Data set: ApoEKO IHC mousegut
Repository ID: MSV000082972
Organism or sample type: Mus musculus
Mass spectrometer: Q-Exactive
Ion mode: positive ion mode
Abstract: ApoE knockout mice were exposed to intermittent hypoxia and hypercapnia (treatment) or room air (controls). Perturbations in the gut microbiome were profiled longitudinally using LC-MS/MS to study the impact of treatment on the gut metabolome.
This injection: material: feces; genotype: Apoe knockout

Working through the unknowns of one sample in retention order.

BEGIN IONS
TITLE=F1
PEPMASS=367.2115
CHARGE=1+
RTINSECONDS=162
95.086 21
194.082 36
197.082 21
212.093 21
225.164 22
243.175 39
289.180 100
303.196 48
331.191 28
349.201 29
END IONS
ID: Precursor loses H2O to 349.201, 2 H2O to 331.191, CH2O2 + H2O to 303.196. By mass alone: 95.086 C7H11+. Formula: undetermined. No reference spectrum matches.

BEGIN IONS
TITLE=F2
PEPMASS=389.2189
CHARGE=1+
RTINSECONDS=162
86.097 34 C5H12N+
130.066 51 C9H8N+
132.081 18 C9H10N+
158.097 27 C11H12N+
159.092 100 C10H11N2+
170.060 48 C11H8NO+
180.102 30 C10H14NO2+
230.129 34 C13H16N3O+
241.098 19 C14H13N2O2+
258.124 30 C14H16N3O2+
END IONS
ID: Tentatively CC(C)CC(NC(=O)C(C)NC(=O)C(N)Cc1c[nH]c2ccccc12)C(=O)O or a related isomer (C20H28N4O4, [M+H]+). (p = 0.52).
Structure candidates for C20H28N4O4 [M+H]+, most likely first: CC(C)CC(NC(=O)C(C)NC(=O)C(N)Cc1c[nH]c2ccccc12)C(=O)O 0.15; CCC(C)C(NC(=O)C(C)NC(=O)C(N)Cc1c[nH]c2ccccc12)C(=O)O 0.08; other 0.77

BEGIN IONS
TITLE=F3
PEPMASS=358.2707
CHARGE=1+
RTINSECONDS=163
86.097 100 C5H12N+
87.100 5
132.102 3
187.144 4
199.181 42 C11H23N2O+
200.185 5
204.064 15
206.043 3
227.176 15 C12H23N2O2+
245.186 6 C12H25N2O3+
END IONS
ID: Ion C18H36N3O4+, likely [M+H]+ of C18H35N3O4; structure open. (p = 0.97).
Structure candidates for C18H35N3O4 [M+H]+, most likely first: Leu-leu-leu, CC(C)CC(N)C(=O)NC(CC(C)C)C(=O)NC(CC(C)C)C(=O)O 0.15; Ile-Ile-Ile, CCC(C)C(N)C(=O)NC(C(=O)NC(C(=O)O)C(C)CC)C(C)CC 0.04; other 0.81
